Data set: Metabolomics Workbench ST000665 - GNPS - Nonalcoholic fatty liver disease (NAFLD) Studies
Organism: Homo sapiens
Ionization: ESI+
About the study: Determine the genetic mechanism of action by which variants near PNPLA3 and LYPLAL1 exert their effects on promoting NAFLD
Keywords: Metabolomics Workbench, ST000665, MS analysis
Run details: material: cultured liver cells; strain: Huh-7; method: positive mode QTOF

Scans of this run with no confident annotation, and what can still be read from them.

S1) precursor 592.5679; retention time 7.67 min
strong (>30%): 262.2527 [C18H32N+] 574.5561 [C38H72NO2+]
medium (5-30%): 280.2650 [C18H34NO+] 556.5440 [C38H70NO+] 592.5629 [precursor]
weak (<5%): 236.2392 250.2529 [C17H32N+] 264.2691 312.3273 544.5519
Annotation: Tentatively the lipid Cer 38:2;O2 (C38H73NO3, [M+H]+). (p = 0.59)

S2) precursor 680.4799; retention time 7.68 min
strong (>30%): 551.3269 [C34H48O4P+] 607.3890 [C38H56O4P+] 663.4501
medium (5-30%): 439.2031 [C26H32O4P+] 495.2644 [C30H40O4P+] 680.4775 [precursor]
weak (<5%): 383.1410 661.3287
Annotation: Ion formula C42H67NO4P+; adduct and structure open. Likely class: Organic phosphoric acids and derivatives. (p = 0.91)

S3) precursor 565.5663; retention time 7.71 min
strong (>30%): 282.2797 [C18H36NO+] 310.3111 [C20H40NO+] 565.5647 [precursor]
medium (5-30%): 281.2953 [C18H37N2+] 299.3062 [C18H39N2O+] 309.3271 [C20H41N2+] 327.3380 [C20H43N2O+]
weak (<5%): 547.5585 [C36H71N2O+] 563.7538
Annotation: Likely N-[2-(hexadecanoylamino)ethyl]octadecanamide, CCCCCCCCCCCCCCCCCC(=O)NCCNC(=O)CCCCCCCCCCCCCCC or a close isomer (C36H72N2O2, [M+H]+). (p = 0.73).
Chance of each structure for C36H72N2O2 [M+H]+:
N-[2-(hexadecanoylamino)ethyl]octadecanamide, CCCCCCCCCCCCCCCCCC(=O)NCCNC(=O)CCCCCCCCCCCCCCC, p=0.73
other, p=0.27

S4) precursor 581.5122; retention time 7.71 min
strong (>30%): 299.2591 [C18H35O3+] 327.2897 [C20H39O3+] 339.2907 [C21H39O3+] 563.5023 [C36H67O4+] 563.5571 581.5192 [precursor]
medium (5-30%): 250.2524 251.2567 264.2687 265.2697 278.2861 279.2871 282.2816 296.3008 309.3362 310.3123 311.2587 [C19H35O3+] 313.2754 [C19H37O3+] 545.5541
weak (<5%): 97.1026 121.1012 533.5400
Annotation: Ion formula probably C36H69O5+.

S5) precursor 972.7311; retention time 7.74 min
strong (>30%): 630.6205 [C42H80NO2+] 954.7178 972.7341 [precursor]
medium (5-30%): 264.2679 [C18H34N+] 612.6102 [C42H78NO+] 648.6270 [C42H82NO3+] 778.6297 792.6681 [C48H90NO7+]
weak (<5%): 777.6163 778.6057 912.6210
Annotation: Ion formula C54H102NO13+; adduct and structure open. (p = 1.00)

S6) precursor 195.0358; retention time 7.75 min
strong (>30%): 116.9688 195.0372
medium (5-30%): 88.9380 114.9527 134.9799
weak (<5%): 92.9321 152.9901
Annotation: Likely inorganic or metal-containing ion. (p = 0.80)

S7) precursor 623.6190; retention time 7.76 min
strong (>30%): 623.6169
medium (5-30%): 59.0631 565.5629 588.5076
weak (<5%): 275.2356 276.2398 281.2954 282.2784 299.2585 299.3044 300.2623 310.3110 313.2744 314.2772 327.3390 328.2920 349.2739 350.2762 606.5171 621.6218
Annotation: Ion formula probably C38H79N4O2+. This ion alone may not settle the call.

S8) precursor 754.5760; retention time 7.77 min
strong (>30%): 754.5702 [precursor]
medium (5-30%): 363.2889 [C23H39O3+] 392.2920 [C20H43NO4P+] 613.5533 [C41H73O3+]
weak (<5%): 184.0737 205.1931 271.2421 [C20H31+] 294.3160 307.2962 335.2575 [C21H35O3+] 362.1280 420.3270 [C22H47NO4P+] 486.2898 549.4869 571.4639 575.5117 695.4577 736.5624 [C43H79NO6P+]
Annotation: Tentatively the lipid PE O-38:4 (C43H80NO7P, [M+H]+). (p = 0.59)

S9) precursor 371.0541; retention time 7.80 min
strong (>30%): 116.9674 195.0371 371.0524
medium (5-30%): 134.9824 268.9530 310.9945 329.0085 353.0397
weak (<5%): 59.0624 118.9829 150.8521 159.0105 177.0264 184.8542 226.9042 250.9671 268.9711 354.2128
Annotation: Likely metal adduct ion. (p = 0.78)

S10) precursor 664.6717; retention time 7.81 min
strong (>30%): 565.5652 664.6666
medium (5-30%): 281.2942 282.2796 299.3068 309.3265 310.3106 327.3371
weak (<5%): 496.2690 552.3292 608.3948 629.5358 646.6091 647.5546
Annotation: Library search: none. Formula candidates: C42H86N3O2+ (score 0.12, explains 73%).

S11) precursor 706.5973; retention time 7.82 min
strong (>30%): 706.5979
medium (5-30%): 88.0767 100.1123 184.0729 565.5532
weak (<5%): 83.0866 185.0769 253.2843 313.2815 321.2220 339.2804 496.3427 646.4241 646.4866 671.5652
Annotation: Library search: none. Formula: undetermined. Fragments with one fitting formula: 100.1123 C6H14N+, 88.0767 C4H10NO+.

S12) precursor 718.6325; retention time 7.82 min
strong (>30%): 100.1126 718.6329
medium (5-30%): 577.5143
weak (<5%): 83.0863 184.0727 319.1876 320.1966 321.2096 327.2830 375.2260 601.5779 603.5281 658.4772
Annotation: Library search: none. Formula: undetermined. Fragments with one fitting formula: 100.1126 C6H14N+, 83.0863 C6H11+.

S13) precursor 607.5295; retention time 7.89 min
strong (>30%): 325.2739 [C20H37O3+] 339.2890 [C21H39O3+] 589.5148 589.5673 607.5267 [precursor]
medium (5-30%): 236.2343 237.2336 250.2575 251.2526 262.2534 311.2590 [C19H35O3+] 327.2898 [C20H39O3+] 515.4691 [C31H63O5+] 571.5601
weak (<5%): 121.1001 135.1182 251.2386 263.2632 299.2543 313.2740 337.2814 589.6121
Annotation: Ion formula C38H71O5+; adduct and structure open. This scan alone may not settle the call. (p = 0.95)

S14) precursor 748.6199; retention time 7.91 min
strong (>30%): 607.5633 [C39H75O4+]
medium (5-30%): 184.0739 [C5H15NO4P+]
Annotation: C42H87NO7P+; most likely C42H86NO7P as [M+H]+. No structure assigned. This scan alone may not settle the call. (p = 0.75)

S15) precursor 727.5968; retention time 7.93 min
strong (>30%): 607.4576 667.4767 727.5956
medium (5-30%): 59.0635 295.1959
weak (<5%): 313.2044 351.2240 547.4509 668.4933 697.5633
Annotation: Ion formula probably C45H79N2O5+. This ion alone may not settle the call. Much of the strong signal is not assigned to this ion.
